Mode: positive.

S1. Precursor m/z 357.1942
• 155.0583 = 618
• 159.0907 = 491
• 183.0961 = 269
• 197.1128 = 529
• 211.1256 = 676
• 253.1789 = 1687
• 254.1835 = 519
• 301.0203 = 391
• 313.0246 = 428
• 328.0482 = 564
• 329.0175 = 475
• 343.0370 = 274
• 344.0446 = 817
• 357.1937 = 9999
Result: No annotation. RT 259 s.

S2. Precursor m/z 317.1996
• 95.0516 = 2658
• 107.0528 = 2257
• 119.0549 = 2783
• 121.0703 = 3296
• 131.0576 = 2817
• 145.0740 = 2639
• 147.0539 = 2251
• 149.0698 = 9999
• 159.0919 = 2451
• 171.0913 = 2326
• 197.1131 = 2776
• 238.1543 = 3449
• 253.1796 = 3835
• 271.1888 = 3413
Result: By mass alone: 171.0913 C11H11N2+, 159.0919 C10H11N2+. Possible markers: 159.0919 (tryptophan immonium). RT 263 s.

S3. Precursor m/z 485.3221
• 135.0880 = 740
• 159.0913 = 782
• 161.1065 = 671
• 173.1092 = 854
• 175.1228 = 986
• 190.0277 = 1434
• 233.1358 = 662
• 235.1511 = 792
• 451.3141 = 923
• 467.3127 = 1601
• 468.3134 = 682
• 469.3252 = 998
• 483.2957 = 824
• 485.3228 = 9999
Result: By mass alone: 159.0913 C10H11N2+. Possible markers: 159.0913 (tryptophan immonium). RT 282 s.

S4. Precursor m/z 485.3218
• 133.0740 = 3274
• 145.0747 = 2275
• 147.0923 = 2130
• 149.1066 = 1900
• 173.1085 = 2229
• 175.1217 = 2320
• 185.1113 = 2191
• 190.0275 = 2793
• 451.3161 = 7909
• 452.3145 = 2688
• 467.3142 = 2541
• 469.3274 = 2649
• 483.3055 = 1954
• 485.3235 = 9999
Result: No annotation. RT 284 s.

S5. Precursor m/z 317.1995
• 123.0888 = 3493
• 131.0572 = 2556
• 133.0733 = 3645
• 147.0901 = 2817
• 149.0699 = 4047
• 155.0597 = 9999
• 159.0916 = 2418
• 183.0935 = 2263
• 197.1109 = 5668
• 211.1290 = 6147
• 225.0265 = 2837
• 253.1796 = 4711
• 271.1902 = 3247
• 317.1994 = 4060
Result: By mass alone: 159.0916 C10H11N2+. Possible markers: 159.0916 (tryptophan immonium). RT 287 s.

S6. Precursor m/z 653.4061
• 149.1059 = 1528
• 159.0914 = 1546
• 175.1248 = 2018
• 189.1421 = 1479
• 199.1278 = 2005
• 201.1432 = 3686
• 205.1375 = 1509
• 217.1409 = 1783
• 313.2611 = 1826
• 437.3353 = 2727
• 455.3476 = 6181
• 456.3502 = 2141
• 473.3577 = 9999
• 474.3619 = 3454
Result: By mass alone: 159.0914 C10H11N2+. Possible markers: 159.0914 (tryptophan immonium). RT 297 s.

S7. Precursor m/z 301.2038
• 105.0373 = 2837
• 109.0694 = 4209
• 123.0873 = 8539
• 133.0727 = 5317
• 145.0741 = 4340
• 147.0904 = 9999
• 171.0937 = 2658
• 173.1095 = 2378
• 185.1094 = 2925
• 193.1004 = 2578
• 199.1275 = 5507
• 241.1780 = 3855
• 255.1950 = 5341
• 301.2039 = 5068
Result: Not annotated. RT 302 s.

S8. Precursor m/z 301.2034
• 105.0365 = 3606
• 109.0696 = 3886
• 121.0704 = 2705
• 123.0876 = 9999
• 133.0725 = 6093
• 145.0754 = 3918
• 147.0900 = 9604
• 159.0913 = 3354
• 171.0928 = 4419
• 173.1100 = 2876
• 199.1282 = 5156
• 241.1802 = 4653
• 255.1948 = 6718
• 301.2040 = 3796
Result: By mass alone: 159.0913 C10H11N2+. Possible markers: 159.0913 (tryptophan immonium). RT 303 s.

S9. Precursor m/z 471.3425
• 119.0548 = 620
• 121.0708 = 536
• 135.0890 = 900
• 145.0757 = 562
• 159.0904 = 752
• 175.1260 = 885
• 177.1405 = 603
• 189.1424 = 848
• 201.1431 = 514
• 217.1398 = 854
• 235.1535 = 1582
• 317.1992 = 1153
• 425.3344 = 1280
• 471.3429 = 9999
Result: By mass alone: 145.0757 C9H9N2+. RT 307 s.

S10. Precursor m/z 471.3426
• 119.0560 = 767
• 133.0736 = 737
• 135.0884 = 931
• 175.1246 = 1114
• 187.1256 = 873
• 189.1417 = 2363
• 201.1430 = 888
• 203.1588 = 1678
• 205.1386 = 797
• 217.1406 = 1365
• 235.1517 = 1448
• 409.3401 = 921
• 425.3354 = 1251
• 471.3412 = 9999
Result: Precursor loses CH2O2 to 425.3354. RT 310 s.

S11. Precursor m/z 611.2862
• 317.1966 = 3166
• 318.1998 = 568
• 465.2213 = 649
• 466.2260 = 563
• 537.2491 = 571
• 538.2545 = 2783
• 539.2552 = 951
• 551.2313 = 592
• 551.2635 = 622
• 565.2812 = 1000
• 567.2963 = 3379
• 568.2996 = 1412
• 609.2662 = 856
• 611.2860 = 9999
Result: Precursor loses CO2 to 567.2963, C2H4O2 to 551.2635. RT 313 s.

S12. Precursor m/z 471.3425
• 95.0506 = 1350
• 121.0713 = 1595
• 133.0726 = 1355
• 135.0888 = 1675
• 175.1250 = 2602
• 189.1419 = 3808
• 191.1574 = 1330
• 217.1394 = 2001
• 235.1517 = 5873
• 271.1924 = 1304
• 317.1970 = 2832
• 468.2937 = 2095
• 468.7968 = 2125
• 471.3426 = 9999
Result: Not annotated. RT 316 s.

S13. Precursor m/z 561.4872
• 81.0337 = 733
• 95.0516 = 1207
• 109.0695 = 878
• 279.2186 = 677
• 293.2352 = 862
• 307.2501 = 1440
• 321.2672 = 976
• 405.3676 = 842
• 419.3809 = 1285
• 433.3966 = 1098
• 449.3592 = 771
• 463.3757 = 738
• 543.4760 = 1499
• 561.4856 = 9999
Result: Precursor loses H2O to 543.4760. By mass alone: 81.0337 C5H5O+. RT 318 s.

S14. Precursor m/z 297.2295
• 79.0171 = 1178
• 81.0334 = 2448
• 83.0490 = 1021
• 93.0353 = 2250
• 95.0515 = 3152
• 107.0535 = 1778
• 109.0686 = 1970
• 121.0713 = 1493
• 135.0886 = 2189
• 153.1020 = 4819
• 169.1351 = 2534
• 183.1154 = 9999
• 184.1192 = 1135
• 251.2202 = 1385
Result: By mass alone: 153.1020 C8H13N2O+, 83.0490 C5H7O+, 81.0334 C5H5O+. RT 324 s.

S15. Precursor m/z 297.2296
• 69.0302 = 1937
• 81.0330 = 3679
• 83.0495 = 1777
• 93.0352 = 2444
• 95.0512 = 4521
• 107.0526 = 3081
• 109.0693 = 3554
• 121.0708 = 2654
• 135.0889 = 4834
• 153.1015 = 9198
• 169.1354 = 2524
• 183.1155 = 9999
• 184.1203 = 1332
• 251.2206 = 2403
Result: By mass alone: 83.0495 C5H7O+, 81.0330 C5H5O+. RT 326 s.

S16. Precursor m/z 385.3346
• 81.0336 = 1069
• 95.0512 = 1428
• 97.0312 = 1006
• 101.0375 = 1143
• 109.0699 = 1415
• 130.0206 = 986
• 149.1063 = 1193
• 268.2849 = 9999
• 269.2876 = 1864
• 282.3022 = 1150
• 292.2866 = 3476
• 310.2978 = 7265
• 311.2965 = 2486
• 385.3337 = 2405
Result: By mass alone: 81.0336 C5H5O+. RT 326 s.

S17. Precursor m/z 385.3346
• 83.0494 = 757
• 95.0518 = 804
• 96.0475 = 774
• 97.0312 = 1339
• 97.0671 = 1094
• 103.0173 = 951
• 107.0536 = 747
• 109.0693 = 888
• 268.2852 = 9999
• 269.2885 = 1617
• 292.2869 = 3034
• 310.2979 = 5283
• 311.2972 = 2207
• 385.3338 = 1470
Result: By mass alone: 83.0494 C5H7O+. RT 329 s.

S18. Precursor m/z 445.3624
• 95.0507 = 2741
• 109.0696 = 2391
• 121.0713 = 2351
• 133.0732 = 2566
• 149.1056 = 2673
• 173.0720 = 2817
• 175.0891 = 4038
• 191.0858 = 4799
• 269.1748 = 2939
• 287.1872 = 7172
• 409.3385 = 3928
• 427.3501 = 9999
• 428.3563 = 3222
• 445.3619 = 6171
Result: Precursor loses H2O to 427.3501. RT 329 s.

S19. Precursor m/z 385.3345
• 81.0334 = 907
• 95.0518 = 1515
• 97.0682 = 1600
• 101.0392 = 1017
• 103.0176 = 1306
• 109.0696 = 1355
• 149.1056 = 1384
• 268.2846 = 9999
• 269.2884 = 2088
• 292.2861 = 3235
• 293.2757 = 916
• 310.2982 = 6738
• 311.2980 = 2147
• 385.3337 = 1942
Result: By mass alone: 81.0334 C5H5O+. RT 330 s.

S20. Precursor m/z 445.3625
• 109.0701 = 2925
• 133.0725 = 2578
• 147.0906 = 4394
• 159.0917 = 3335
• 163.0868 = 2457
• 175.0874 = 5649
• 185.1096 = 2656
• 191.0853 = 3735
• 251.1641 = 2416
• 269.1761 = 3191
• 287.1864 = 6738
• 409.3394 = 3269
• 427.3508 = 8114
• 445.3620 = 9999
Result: Precursor loses H2O to 427.3508, 2 H2O to 409.3394. By mass alone: 159.0917 C10H11N2+. Possible markers: 159.0917 (tryptophan immonium). RT 332 s.

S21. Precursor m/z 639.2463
• 184.0515 = 9999
• 456.3488 = 1006
• 517.2231 = 1847
• 535.2333 = 2986
• 552.2323 = 3969
• 553.2328 = 1396
• 561.2083 = 1584
• 579.2241 = 1910 [C33H31N4O6+]
• 580.2271 = 1695
• 621.2335 = 2256 [C35H33N4O7+]
• 622.2338 = 1571
• 636.4285 = 1148
• 637.4246 = 1754
• 639.2485 = 6596 [C35H35N4O8+ (precursor)]
Result: Ion formula probably C35H35N4O8+. A better scan would help confirm this. Estimated probability 0.87. RT 334 s.

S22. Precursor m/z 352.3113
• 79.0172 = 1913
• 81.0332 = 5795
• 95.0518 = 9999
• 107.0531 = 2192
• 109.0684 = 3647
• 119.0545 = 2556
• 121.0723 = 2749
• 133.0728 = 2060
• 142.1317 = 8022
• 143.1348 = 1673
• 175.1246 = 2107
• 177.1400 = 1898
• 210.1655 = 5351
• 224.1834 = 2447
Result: By mass alone: 81.0332 C5H5O+. RT 345 s.

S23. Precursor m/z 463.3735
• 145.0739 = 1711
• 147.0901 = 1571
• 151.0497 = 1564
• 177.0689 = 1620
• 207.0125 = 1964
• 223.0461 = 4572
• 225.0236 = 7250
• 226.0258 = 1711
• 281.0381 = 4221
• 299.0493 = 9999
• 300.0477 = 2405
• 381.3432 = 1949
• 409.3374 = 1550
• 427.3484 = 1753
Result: By mass alone: 151.0497 C7H7N2O2+. RT 348 s.

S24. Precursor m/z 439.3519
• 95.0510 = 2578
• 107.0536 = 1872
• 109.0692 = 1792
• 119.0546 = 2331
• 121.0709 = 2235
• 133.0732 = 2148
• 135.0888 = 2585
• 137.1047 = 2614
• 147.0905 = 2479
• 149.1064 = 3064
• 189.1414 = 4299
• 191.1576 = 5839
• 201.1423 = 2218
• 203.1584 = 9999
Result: No annotation. RT 353 s.

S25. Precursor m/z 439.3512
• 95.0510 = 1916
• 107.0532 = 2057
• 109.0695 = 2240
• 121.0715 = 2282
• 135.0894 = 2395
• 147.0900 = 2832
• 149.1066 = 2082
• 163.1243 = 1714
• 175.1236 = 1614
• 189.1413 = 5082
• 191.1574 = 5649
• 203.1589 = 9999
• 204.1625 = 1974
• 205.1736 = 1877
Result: No confident match or formula. RT 355 s.

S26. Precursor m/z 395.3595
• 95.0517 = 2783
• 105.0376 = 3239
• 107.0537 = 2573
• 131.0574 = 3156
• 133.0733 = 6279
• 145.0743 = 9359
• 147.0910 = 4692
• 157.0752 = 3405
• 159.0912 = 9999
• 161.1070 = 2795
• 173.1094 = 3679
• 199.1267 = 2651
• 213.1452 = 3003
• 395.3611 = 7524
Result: By mass alone: 161.1070 C10H13N2+, 159.0912 C10H11N2+. Possible markers: 159.0912 (tryptophan immonium). RT 355 s.

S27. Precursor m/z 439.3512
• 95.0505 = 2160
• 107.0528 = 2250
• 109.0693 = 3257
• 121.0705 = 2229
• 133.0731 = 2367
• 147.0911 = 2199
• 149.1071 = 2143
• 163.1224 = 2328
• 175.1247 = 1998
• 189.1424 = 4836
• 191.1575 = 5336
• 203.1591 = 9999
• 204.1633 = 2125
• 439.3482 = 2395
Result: By mass alone: 149.1071 C9H13N2+. RT 358 s.

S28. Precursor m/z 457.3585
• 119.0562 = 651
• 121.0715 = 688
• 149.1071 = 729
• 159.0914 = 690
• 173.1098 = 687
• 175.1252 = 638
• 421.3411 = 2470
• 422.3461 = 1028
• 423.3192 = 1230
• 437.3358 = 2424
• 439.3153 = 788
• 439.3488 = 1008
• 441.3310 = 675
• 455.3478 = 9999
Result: By mass alone: 159.0914 C10H11N2+, 149.1071 C9H13N2+. RT 364 s.

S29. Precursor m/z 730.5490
• 184.0508 = 2719
• 260.2221 = 1837 [C14H30NO3+]
• 261.2051 = 2368 [C14H29O4+]
• 272.2422 = 1787
• 278.2348 = 3742
• 279.2322 = 974 [C18H31O2+]
• 296.2454 = 1501
• 314.2586 = 1471
• 532.4728 = 1086 [C34H62NO3+]
• 550.4820 = 9999 [C34H64NO4+]
• 551.4840 = 3838
• 552.4879 = 1128
• 568.4921 = 5522 [C34H66NO5+]
• 569.4919 = 1725 [C38H65O3+]
Result: Probably HexCer 34:2;O4, C40H75NO10, as [M+H]+. Estimated probability 0.73. RT 364 s.

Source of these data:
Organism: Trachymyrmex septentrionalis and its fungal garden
MS platform: impact HD
Study design: Extracts of Trachymyrmex septentrionalis fungus gardens were collected on sampling trips in New Jersey (2017) and North Carolina (2019) and profiled by LC-MS/MS. The design is observational, comparing sampling region and garden chamber, with blanks, QC and standards included.
Latitude and longitude as deposited: 34.69 N, 78.62 W
Extract: dichloromethane:methanol 2:1
Material: fungus garden
Chamber: top
Study: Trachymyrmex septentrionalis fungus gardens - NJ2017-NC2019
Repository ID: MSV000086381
